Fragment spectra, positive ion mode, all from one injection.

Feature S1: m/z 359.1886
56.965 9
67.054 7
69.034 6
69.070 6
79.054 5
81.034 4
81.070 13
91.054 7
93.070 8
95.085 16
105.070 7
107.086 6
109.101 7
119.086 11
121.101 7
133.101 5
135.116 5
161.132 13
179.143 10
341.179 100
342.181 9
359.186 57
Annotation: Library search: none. Candidate ion formulas, none certain: C21H28ClN2O+, score 0.37. Losses from the precursor: H2O to 341.179. By mass alone: 161.132 C12H17+, 135.116 C10H15+, 121.101 C9H13+, 119.086 C9H11+, 109.101 C8H13+, 107.086 C8H11+, 105.070 C8H9+, 95.085 C7H11+, 93.070 C7H9+, 91.054 C7H7+, 81.070 C6H9+, 79.054 C6H7+, 69.070 C5H9+, 69.034 C4H5O+, 67.054 C5H7+. Retention time: 6.3 min.

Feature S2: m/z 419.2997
57.070 21 C4H9+
67.055 16 C5H7+
69.070 19 C5H9+
71.086 19 C5H11+
81.070 26 C6H9+
83.086 14 C6H11+
85.101 12 C6H13+
95.085 22 C7H11+
97.101 13 C7H13+
109.101 23 C8H13+
111.117 6 C8H15+
123.117 15 C9H15+
137.133 5 C10H17+
149.024 12 C8H5O3+
151.148 9 C11H19+
171.138 31 C10H19O2+
199.133 30 C11H19O3+
227.201 15 C14H27O2+ loss of C8H16O5
255.232 100 C16H31O2+ loss of C6H12O5
281.151 8
371.306 12
401.314 11
Annotation: Likely formula C22H42O7 ([M+H]+, ion C22H43O7+). Retention time: 7.3 min.

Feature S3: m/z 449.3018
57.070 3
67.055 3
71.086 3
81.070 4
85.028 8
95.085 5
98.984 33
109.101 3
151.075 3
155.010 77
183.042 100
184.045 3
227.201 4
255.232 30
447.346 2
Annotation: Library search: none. Candidate ion formulas, none certain: C23H46O6P+, score 0.53. The first would be C23H45O6P as [M+H]+. Under C23H46O6P+: fragments: 255.232 C16H31O2+, 227.201 C14H27O2+, 183.042 C5H12O5P+, 155.010 C3H8O5P+, 98.984 H4O4P+, 95.085 C7H11+, 85.028 C4H5O2+, 81.070 C6H9+. Retention time: 7.3 min.

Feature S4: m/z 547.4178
67.055 23 C5H7+
69.070 15 C5H9+
81.070 42 C6H9+
83.086 16 C6H11+
89.060 9
93.070 8 C7H9+
95.085 51 C7H11+
97.101 16 C7H13+
107.085 7 C8H11+
109.101 36 C8H13+
111.117 8 C8H15+
121.101 17 C9H13+
123.117 24 C9H15+
135.117 14 C10H15+
137.132 12 C10H17+
149.132 10 C11H17+
151.148 8 C11H19+
163.148 8 C12H19+
289.288 24 C21H37+
290.292 10
309.278 100 C20H37O2+
310.281 14
Annotation: Tentatively CCCCCCCCC=CCCCCCCCC(=O)OCCOCCOCCOCCOCCOCCO or a related isomer (C30H58O8, [M+H]+). Retention time: 8.1 min.
Chance of each structure for C30H58O8 [M+H]+: 55% CCCCCCCCC=CCCCCCCCC(=O)OCCOCCOCCOCCOCCOCCO | 45% not listed

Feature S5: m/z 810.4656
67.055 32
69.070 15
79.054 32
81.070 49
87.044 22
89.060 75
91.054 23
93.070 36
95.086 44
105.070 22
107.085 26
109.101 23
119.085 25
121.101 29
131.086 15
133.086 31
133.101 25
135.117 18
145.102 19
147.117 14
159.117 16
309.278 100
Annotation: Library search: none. Formula: undetermined. By mass alone: 159.117 C12H15+, 147.117 C11H15+, 145.102 C11H13+, 135.117 C10H15+, 131.086 C10H11+, 121.101 C9H13+, 119.085 C9H11+, 109.101 C8H13+, 107.085 C8H11+, 105.070 C8H9+, 95.086 C7H11+, 93.070 C7H9+, 91.054 C7H7+, 89.060 C4H9O2+, 87.044 C4H7O2+, 81.070 C6H9+, 79.054 C6H7+, 69.070 C5H9+, 67.055 C5H7+. Commonly read as 91.054 (benzyl or tropylium), 89.060 (polyethylene glycol unit), though other structures fit. Retention time: 8.0 min.

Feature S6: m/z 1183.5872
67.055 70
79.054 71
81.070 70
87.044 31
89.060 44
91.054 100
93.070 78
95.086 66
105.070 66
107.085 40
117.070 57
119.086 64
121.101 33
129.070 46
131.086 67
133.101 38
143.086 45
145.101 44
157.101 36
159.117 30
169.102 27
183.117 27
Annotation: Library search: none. Formula: undetermined. By mass alone: 169.102 C13H13+, 159.117 C12H15+, 157.101 C12H13+, 145.101 C11H13+, 143.086 C11H11+, 131.086 C10H11+, 129.070 C10H9+, 121.101 C9H13+, 119.086 C9H11+, 117.070 C9H9+, 107.085 C8H11+, 105.070 C8H9+, 95.086 C7H11+, 93.070 C7H9+, 91.054 C7H7+, 89.060 C4H9O2+, 87.044 C4H7O2+, 81.070 C6H9+, 79.054 C6H7+, 67.055 C5H7+. Commonly read as 91.054 (benzyl or tropylium), 89.060 (polyethylene glycol unit), though other structures fit. Retention time: 7.6 min.

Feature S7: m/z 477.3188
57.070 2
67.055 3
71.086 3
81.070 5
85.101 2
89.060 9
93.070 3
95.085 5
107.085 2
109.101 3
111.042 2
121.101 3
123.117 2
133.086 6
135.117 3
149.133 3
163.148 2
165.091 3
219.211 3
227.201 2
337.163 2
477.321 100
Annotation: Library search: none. Candidate ion formulas, none certain: C28H45O6+, score 0.24. By mass alone: 163.148 C12H19+, 149.133 C11H17+, 135.117 C10H15+, 123.117 C9H15+, 121.101 C9H13+, 109.101 C8H13+, 107.085 C8H11+, 95.085 C7H11+, 93.070 C7H9+, 89.060 C4H9O2+, 85.101 C6H13+, 81.070 C6H9+, 71.086 C5H11+, 67.055 C5H7+, 57.070 C4H9+. Commonly read as 89.060 (polyethylene glycol unit), though other structures fit. Retention time: 7.0 min.

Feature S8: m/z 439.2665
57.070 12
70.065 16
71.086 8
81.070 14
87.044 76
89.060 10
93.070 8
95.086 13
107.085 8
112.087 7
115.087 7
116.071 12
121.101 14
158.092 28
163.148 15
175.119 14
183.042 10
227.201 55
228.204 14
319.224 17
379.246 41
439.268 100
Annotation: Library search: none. Candidate ion formulas, none certain: C20H35N6O5+, score 0.08. Losses from the precursor: C2H4O2 to 379.246. By mass alone: 163.148 C12H19+, 158.092 C6H12N3O2+, 121.101 C9H13+, 116.071 C5H10NO2+, 115.087 C5H11N2O+, 112.087 C5H10N3+, 107.085 C8H11+, 95.086 C7H11+, 93.070 C7H9+, 89.060 C4H9O2+, 87.044 C4H7O2+, 81.070 C6H9+, 71.086 C5H11+, 70.065 C4H8N+, 57.070 C4H9+. Commonly read as 70.065 (proline immonium), though other structures fit. Retention time: 6.9 min.

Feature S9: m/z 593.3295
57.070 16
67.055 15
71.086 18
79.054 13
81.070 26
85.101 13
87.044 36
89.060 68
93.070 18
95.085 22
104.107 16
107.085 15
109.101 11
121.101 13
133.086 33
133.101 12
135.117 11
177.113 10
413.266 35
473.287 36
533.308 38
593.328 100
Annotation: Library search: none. Formula: undetermined. Losses from the precursor: C2H4O2 to 533.308, C6H12O6 to 413.266. By mass alone: 135.117 C10H15+, 121.101 C9H13+, 109.101 C8H13+, 107.085 C8H11+, 104.107 C5H14NO+, 95.085 C7H11+, 93.070 C7H9+, 89.060 C4H9O2+, 87.044 C4H7O2+, 85.101 C6H13+, 81.070 C6H9+, 79.054 C6H7+, 71.086 C5H11+, 67.055 C5H7+, 57.070 C4H9+. Commonly read as 104.107 (choline), 89.060 (polyethylene glycol unit), though other structures fit. Retention time: 7.0 min.

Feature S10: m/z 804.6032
57.070 22 C4H9+
59.050 4
67.054 3
69.070 4 C5H9+
71.086 25 C5H11+
73.029 5 C3H5O2+
73.065 10 C4H9O+
81.070 3
83.086 4
85.101 15 C6H13+
87.044 17 C4H7O2+
89.060 100 C4H9O2+
95.085 3
97.101 4 C7H13+
107.070 3
111.117 3
117.091 10 C6H13O2+
131.070 3
133.086 46
177.112 13 C8H17O4+
221.138 3
447.347 6
Annotation: Tentatively CCCCCCCCCCCCCCOCCOCCOCCOCCOCCOCCOCCOCCOCCOCCOCCOCCOCCO or a related isomer (C40H82O14, [M+NH4]+). Class: Organooxygen compounds. Retention time: 7.5 min.
Chance of each structure for C40H82O14 [M+NH4]+: 51% CCCCCCCCCCCCCCOCCOCCOCCOCCOCCOCCOCCOCCOCCOCCOCCOCCOCCO | 49% not listed

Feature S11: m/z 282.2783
55.055 41 C4H7+
57.070 62 C4H9+
67.055 26 C5H7+
69.070 90 C5H9+
71.086 50 C5H11+
81.070 62 C6H9+
83.086 90 C6H11+ loss of C12H25NO
85.101 27 C6H13+ loss of C12H23NO
89.060 100
93.070 30 C7H9+ loss of C11H27NO
95.085 69 C7H11+ loss of C11H25NO
97.065 23 C6H9O+ loss of C12H27N
97.101 91 C7H13+ loss of C11H23NO
107.085 37 C8H11+ loss of C10H25NO
109.101 39 C8H13+ loss of C10H23NO
111.117 37 C8H15+ loss of C10H21NO
121.101 45 C9H13+ loss of C9H23NO
133.086 42
135.117 44 C10H15+ loss of C8H21NO
149.132 31 C11H17+ loss of C7H19NO
247.242 36 C18H31+ loss of H2O + NH3
282.279 38 precursor
Annotation: The ion is C18H36NO+. Class: Fatty Acyls. Retention time: 7.7 min.

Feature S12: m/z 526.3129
57.070 23 C4H9+
60.045 12 C2H6NO+
67.055 4 C5H7+
69.070 4 C5H9+
71.086 21 C5H11+
81.070 8 C6H9+
83.086 6 C6H11+
85.101 14 C6H13+
88.039 77 C3H6NO2+
89.060 13 C4H9O2+
95.085 13 C7H11+
97.101 7 C7H13+
98.984 15 H4O4P+
106.050 38 C3H8NO3+
109.101 7 C8H13+
133.086 6
155.010 43 C3H8O5P+
173.021 7 C3H10O6P+
341.305 100 C21H41O3+ loss of C3H8NO6P
342.309 9
354.300 10 C21H40NO3+ loss of C3H9O6P
421.271 12 C21H42O6P+ loss of C3H7NO3
Annotation: A weak lead: LPS 18:0, C24H48NO9P, [M+H]+. This scan alone may not settle the call. Retention time: 6.4 min.

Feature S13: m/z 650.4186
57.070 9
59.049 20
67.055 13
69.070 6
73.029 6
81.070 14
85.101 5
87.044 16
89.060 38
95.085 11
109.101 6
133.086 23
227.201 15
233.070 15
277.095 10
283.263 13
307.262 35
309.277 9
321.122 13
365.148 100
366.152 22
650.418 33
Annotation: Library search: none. Formula: undetermined. By mass alone: 109.101 C8H13+, 95.085 C7H11+, 89.060 C4H9O2+, 87.044 C4H7O2+, 85.101 C6H13+, 81.070 C6H9+, 73.029 C3H5O2+, 69.070 C5H9+, 67.055 C5H7+, 59.049 C3H7O+, 57.070 C4H9+. Commonly read as 89.060 (polyethylene glycol unit), though other structures fit. Retention time: 8.0 min.

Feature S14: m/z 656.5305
57.070 23 C4H9+
59.050 4 C3H7O+
69.070 4
71.086 26 C5H11+
73.029 12 C3H5O2+
73.065 9 C4H9O+
83.086 5 C6H11+
85.101 20 C6H13+
87.044 8 C4H7O2+
89.060 100
97.101 7 C7H13+
101.060 3
111.117 4 C8H15+
117.091 7 C6H13O2+
131.070 2
133.086 48
177.112 15
283.263 28 C18H35O2+
284.266 33
285.269 6
313.309 3
447.348 5
Annotation: Tentatively CCCCCCCCCCCCCCCCOCCOCCOCCOCCOCCOCCOCCOCCOCCO or a related isomer (C34H70O10, [M+NH4]+). Class: Organooxygen compounds. Retention time: 8.3 min.
Chance of each structure for C34H70O10 [M+NH4]+: 36% CCCCCCCCCCCCCCCCOCCOCCOCCOCCOCCOCCOCCOCCOCCO | 64% not listed

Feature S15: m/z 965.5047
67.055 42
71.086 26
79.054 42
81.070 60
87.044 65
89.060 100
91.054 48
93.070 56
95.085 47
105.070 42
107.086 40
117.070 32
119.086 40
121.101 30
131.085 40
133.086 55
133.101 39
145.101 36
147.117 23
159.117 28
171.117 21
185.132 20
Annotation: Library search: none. Formula: undetermined. By mass alone: 171.117 C13H15+, 159.117 C12H15+, 147.117 C11H15+, 145.101 C11H13+, 131.085 C10H11+, 121.101 C9H13+, 119.086 C9H11+, 117.070 C9H9+, 107.086 C8H11+, 105.070 C8H9+, 95.085 C7H11+, 93.070 C7H9+, 91.054 C7H7+, 89.060 C4H9O2+, 87.044 C4H7O2+, 81.070 C6H9+, 79.054 C6H7+, 71.086 C5H11+, 67.055 C5H7+. Commonly read as 91.054 (benzyl or tropylium), 89.060 (polyethylene glycol unit), though other structures fit. Retention time: 7.5 min.

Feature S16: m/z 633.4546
57.070 14 C4H9+
67.055 7 C5H7+
69.070 7 C5H9+
71.086 11 C5H11+
73.029 6 C3H5O2+
73.065 6 C4H9O+
81.070 14 C6H9+
83.086 6 C6H11+
85.101 7 C6H13+
87.044 15 C4H7O2+
89.060 59 C4H9O2+
93.070 5 C7H9+
95.086 15 C7H11+
107.086 5 C8H11+
109.101 7 C8H13+
133.086 29
177.112 10 C8H17O4+
188.103 5
283.263 100 C18H35O2+
284.266 24
307.263 9 C20H35O2+
633.458 87 precursor
Annotation: Likely formula C32H66O10 ([M+Na]+, ion C32H66NaO10+). Another ion of the same compound would help confirm this. Retention time: 7.6 min.

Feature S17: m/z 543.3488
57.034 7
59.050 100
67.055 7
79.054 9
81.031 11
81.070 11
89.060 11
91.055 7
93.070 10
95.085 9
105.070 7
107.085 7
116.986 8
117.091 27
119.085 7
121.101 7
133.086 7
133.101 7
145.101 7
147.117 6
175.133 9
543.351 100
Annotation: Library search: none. Candidate ion formulas, none certain: C36H47O4+, score 0.09. By mass alone: 147.117 C11H15+, 145.101 C11H13+, 121.101 C9H13+, 119.085 C9H11+, 117.091 C6H13O2+, 107.085 C8H11+, 105.070 C8H9+, 95.085 C7H11+, 93.070 C7H9+, 91.055 C7H7+, 89.060 C4H9O2+, 81.070 C6H9+, 79.054 C6H7+, 67.055 C5H7+, 59.050 C3H7O+, 57.034 C3H5O+. Retention time: 7.2 min.

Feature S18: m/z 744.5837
57.070 24 C4H9+
59.050 15 C3H7O+
67.055 15 C5H7+
71.086 25 C5H11+
73.029 17 C3H5O2+
73.065 13 C4H9O+
81.070 19 C6H9+
85.101 17 C6H13+
87.044 24 C4H7O2+
89.060 100 C4H9O2+
95.085 17 C7H11+
97.101 11 C7H13+
107.086 10 C8H11+
109.101 10 C8H13+
117.055 18 C5H9O3+
117.091 9 C6H13O2+
121.101 13 C9H13+
133.086 57
177.112 12 C8H17O4+
283.263 51 C18H35O2+
284.266 43
447.346 10
Annotation: Likely CCCCCCCCCCCCCCCCOCCOCCOCCOCCOCCOCCOCCOCCOCCOCCOCCO or a close isomer (C38H78O12, [M+NH4]+). Retention time: 8.2 min.
Chance of each structure for C38H78O12 [M+NH4]+: 71% CCCCCCCCCCCCCCCCOCCOCCOCCOCCOCCOCCOCCOCCOCCOCCOCCO | 29% not listed

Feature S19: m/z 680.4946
57.070 4 C4H9+
67.055 4 C5H7+
71.086 4
73.029 5 C3H5O2+
81.070 2
87.044 5 C4H7O2+
89.060 18 C4H9O2+
95.086 3
109.101 7 C8H13+
133.086 8
177.112 2
199.133 82 C11H19O3+
200.136 4
227.201 100 C14H27O2+
228.204 6
283.263 2
Annotation: Likely formula C35H66O11 ([M+NH4]+, ion C35H70NO11+). Retention time: 7.9 min.

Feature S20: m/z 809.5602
57.070 18 C4H9+
67.055 20 C5H7+
71.086 21 C5H11+
73.065 19 C4H9O+
79.054 11 C6H7+
81.070 30 C6H9+
85.101 14 C6H13+
87.044 41 C4H7O2+
89.060 100 C4H9O2+
91.054 14 C7H7+
93.070 18 C7H9+
95.086 24 C7H11+
109.101 15 C8H13+
131.086 14 C10H11+
133.086 50
133.101 11
171.138 25 C10H19O2+
177.112 12 C8H17O4+
227.200 13 C14H27O2+
307.263 12 C20H35O2+
447.347 12
809.567 26 precursor
Annotation: Likely formula C40H82O14 ([M+Na]+, ion C40H82NaO14+). Class: Organooxygen compounds. Another ion of the same compound would help confirm this. Retention time: 7.5 min.

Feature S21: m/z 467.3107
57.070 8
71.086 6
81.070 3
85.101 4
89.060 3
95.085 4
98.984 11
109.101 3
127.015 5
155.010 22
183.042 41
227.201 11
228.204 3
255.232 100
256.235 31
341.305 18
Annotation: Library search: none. Formula: undetermined. By mass alone: 71.086 C5H11+, 57.070 C4H9+. Retention time: 7.3 min.

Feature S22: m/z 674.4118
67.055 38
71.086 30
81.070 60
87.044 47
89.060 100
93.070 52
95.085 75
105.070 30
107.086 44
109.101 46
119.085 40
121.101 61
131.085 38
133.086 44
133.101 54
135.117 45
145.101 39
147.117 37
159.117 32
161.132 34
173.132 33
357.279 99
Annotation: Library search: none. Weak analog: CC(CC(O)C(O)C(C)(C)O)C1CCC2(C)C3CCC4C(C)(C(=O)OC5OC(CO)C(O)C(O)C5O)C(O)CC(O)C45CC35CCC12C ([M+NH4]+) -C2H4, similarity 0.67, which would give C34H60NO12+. Candidate ion formulas, none certain: C34H60NO12+, score 0.27. By mass alone: 173.132 C13H17+, 161.132 C12H17+, 159.117 C12H15+, 147.117 C11H15+, 145.101 C11H13+, 135.117 C10H15+, 131.085 C10H11+, 121.101 C9H13+, 119.085 C9H11+, 109.101 C8H13+, 107.086 C8H11+, 105.070 C8H9+, 95.085 C7H11+, 93.070 C7H9+, 89.060 C4H9O2+, 87.044 C4H7O2+, 81.070 C6H9+, 71.086 C5H11+, 67.055 C5H7+. Commonly read as 89.060 (polyethylene glycol unit), though other structures fit. Retention time: 7.3 min.

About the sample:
Organism or sample type: Homo sapiens
Mass spectrometer: Q Exactive
Study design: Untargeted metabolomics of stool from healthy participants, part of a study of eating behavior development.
Sample: clinical group: healthy; method: C18 RP-UHPLC, Q Exactive, positive mode; material: stool; extract: ethanol-water (9:1)
Data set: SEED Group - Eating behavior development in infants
Keywords: Metabolomics
